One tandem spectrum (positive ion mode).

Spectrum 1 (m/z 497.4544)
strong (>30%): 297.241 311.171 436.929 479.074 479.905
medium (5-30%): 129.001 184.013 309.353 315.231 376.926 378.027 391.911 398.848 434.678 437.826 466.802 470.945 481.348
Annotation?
Ion formula probably C31H61O4+. A better scan would help confirm this. Some main peaks are unassigned, so the spectrum may be mixed. Observed at 130 s.

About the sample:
Sample origin: Homo sapiens
Acquired on: LTQ Orbitrap Velos
Time: 0 hours
Method: lipidomics, positive mode
Treatment: icMERS-CoV infection
Material: Calu-3 2B4 cells
Dataset: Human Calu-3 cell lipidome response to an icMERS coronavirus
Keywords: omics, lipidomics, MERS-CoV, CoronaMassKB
